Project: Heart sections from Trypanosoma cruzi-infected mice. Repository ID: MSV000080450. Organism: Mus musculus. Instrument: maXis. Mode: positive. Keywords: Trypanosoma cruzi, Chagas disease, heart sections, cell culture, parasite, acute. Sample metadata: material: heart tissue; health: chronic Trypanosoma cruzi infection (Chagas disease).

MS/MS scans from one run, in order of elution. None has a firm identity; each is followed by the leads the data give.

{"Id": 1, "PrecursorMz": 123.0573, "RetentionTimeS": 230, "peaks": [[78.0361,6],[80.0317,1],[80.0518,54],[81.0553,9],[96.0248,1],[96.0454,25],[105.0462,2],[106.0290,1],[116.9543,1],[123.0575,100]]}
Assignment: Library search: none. No formula scored well. Mass differences fit HCN to 96.0454, HNCO to 80.0518, CH3NO to 78.0361.

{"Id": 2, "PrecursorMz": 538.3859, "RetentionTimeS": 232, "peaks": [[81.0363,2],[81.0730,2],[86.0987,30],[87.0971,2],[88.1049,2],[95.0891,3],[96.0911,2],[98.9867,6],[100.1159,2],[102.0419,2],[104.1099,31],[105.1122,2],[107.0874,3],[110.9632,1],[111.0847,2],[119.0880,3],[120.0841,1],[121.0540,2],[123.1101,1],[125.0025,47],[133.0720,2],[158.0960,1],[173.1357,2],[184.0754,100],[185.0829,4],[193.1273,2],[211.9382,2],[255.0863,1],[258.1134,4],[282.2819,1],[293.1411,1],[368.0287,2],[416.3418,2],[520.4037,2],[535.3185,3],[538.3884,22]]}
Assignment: Composition C27H57NO7P+; not identified further. Class: Glycerophospholipids. This scan alone may not settle the call. (p = 0.97)

{"Id": 3, "PrecursorMz": 552.4052, "RetentionTimeS": 236, "peaks": [[84.0867,3],[85.1051,2],[86.0993,43],[87.0517,2],[88.0422,2],[89.0629,2],[95.0860,3],[98.9869,11],[104.1094,41],[109.1004,2],[116.0756,2],[123.1171,2],[125.0022,52],[127.0039,2],[137.0042,1],[143.0066,2],[148.0586,2],[166.0650,4],[181.1010,2],[184.0761,100,"C12H10NO+"],[185.0843,7],[208.9165,2],[228.9794,2],[240.1574,2],[258.1113,3],[270.3207,2],[276.2676,2],[314.3119,2],[327.2015,2],[367.1660,2],[369.3346,3],[371.2312,3],[522.2440,2],[534.3932,4],[549.3670,2],[552.4072,17,"C28H59NO7P+ precursor"]]}
Assignment: C28H59NO7P+; most likely C28H58NO7P as [M+H]+. No structure assigned. (p = 0.93)

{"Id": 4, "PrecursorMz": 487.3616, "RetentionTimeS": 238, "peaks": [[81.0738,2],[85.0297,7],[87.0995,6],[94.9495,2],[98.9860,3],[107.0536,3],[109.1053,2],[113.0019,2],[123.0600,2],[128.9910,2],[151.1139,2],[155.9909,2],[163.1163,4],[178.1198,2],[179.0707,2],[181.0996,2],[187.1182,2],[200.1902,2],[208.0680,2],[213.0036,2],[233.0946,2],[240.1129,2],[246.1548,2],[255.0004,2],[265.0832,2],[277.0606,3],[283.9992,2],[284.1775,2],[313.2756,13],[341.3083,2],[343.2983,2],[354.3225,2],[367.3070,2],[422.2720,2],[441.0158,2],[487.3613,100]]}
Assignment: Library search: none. No formula scored well. Low-mass fragments fit 85.0297 C4H5O2+.

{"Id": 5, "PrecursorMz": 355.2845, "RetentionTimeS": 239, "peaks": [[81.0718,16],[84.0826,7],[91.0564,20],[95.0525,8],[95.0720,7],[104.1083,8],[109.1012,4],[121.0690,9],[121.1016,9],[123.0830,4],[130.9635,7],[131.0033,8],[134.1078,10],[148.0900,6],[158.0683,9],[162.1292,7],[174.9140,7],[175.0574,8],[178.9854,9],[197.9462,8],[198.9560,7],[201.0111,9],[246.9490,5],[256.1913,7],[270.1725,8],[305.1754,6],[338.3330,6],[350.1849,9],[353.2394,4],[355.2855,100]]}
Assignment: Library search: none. No formula scored well. Low-mass fragments fit 121.1016 C9H13+, 104.1083 C5H14NO+. Commonly read as 104.1083 (choline), though other structures fit.

{"Id": 6, "PrecursorMz": 496.3405, "RetentionTimeS": 240, "peaks": [[81.0714,5,"C6H9+"],[83.0865,4],[85.0883,3],[86.0609,6,"C4H8NO+"],[86.0984,65],[87.0274,2],[87.1010,3],[95.0445,3],[98.9864,11],[104.1093,44],[105.1172,4],[111.1180,2],[113.0030,2],[123.0600,2],[125.0023,66],[125.9967,3],[140.9931,3],[163.0454,3],[183.0724,3],[184.0758,100,"C12H10NO+"],[185.0766,7],[221.0234,3],[237.9560,2],[258.1133,4],[261.0923,3],[272.2658,3],[315.2682,3],[322.3542,4],[339.2276,3],[341.3744,2],[355.3230,4,"C22H43O3+"],[400.7233,3],[432.0717,2],[478.3423,6],[488.0629,3],[496.3408,19,"C24H51NO7P+ precursor"]]}
Assignment: Composition C24H51NO7P+; not identified further. This scan alone may not settle the call. (p = 0.98)

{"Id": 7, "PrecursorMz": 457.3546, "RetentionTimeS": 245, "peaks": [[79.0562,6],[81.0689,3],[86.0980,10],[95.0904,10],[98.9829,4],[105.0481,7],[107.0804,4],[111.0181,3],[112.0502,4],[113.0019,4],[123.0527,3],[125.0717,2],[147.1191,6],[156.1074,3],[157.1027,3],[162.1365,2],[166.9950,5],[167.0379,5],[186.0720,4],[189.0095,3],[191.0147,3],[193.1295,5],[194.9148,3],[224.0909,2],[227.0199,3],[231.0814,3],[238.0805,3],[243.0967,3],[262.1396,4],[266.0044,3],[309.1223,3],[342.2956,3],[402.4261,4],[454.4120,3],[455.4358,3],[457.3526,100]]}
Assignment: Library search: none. No formula scored well. Low-mass fragments fit 111.0181 C4H3N2O2+, 107.0804 C3H11N2O2+, 86.0980 C5H12N+. Commonly read as 86.0980 (leucine or isoleucine immonium), though other structures fit.

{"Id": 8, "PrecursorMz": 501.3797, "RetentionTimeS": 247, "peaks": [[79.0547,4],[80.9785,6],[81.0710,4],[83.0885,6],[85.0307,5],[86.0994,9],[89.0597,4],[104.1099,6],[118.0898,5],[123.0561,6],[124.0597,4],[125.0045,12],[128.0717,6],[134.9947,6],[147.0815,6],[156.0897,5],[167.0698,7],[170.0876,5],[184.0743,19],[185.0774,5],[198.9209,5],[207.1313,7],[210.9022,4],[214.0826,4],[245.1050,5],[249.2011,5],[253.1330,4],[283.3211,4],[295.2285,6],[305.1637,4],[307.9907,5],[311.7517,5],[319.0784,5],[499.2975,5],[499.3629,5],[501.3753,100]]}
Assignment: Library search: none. No formula scored well. Low-mass fragments fit 89.0597 C4H9O2+, 81.0710 C6H9+, 79.0547 C6H7+. Commonly read as 89.0597 (polyethylene glycol unit), though other structures fit.

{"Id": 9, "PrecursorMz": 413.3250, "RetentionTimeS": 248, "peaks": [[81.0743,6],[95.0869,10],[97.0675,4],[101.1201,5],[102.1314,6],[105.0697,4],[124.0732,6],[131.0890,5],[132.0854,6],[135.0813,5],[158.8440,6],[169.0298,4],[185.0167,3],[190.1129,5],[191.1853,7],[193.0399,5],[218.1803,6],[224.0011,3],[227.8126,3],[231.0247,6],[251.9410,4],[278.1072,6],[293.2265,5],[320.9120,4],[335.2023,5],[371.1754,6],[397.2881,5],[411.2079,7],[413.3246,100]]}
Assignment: Tentative composition C22H46NaO5+. This ion alone may not settle the call.

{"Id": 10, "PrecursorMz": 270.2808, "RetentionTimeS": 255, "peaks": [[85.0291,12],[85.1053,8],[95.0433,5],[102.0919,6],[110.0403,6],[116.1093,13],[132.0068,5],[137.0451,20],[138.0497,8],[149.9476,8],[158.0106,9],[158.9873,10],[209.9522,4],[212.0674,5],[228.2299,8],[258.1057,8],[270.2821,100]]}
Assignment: Tentative composition C17H36NO+. This scan alone may not settle the call.

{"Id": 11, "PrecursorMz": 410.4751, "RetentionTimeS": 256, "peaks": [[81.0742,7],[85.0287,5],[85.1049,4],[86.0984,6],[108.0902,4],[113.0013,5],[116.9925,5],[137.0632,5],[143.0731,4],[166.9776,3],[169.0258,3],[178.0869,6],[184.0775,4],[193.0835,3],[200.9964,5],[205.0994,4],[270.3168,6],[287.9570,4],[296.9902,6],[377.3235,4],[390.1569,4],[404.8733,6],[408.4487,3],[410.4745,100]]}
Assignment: Tentative composition C28H60N+. This scan alone may not settle the call.

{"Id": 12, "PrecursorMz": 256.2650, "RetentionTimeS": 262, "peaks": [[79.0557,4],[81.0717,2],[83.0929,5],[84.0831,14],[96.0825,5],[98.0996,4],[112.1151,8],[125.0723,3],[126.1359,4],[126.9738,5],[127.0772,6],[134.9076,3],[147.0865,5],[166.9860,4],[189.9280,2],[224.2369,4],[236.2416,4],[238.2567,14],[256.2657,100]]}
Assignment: Composition C16H34NO+; not identified further. This scan alone may not settle the call.

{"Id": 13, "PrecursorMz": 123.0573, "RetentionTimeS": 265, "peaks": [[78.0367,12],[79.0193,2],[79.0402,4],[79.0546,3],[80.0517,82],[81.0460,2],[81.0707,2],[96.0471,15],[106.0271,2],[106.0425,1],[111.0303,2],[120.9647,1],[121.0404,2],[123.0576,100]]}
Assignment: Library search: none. No formula scored well. Mass differences fit HCN to 96.0471, HNCO to 80.0517, CH3NO to 78.0367.

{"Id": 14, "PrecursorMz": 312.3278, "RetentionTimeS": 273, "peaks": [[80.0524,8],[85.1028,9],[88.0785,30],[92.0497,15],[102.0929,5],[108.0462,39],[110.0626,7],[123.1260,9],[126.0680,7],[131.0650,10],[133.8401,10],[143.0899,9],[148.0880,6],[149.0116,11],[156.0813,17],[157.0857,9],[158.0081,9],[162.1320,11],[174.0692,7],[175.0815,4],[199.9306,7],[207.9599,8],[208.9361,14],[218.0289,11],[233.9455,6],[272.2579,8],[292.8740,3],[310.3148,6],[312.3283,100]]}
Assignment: Tentative composition C20H42NO+. This scan alone may not settle the call.

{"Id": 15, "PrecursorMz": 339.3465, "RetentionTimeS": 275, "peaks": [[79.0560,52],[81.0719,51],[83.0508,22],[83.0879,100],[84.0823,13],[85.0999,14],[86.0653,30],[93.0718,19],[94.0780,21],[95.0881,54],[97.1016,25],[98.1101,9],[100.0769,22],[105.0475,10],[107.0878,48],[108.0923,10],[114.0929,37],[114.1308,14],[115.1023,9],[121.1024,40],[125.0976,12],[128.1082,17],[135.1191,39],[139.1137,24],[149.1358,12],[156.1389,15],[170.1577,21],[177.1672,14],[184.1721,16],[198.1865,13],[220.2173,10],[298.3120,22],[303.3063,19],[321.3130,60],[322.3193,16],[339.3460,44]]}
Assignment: Tentative composition C22H44NO+. What was isolated is the M+1 isotope of that ion.

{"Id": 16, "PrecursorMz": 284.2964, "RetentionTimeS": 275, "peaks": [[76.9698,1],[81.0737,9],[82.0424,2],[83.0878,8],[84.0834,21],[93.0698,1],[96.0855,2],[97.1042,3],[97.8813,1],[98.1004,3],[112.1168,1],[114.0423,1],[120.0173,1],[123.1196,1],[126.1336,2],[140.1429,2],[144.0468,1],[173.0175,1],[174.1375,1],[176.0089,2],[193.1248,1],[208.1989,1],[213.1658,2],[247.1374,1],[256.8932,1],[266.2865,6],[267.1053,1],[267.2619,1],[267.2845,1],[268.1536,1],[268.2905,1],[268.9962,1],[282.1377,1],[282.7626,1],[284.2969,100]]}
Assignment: C18H38NO+; most likely C18H37NO as [M+H]+. No structure assigned.
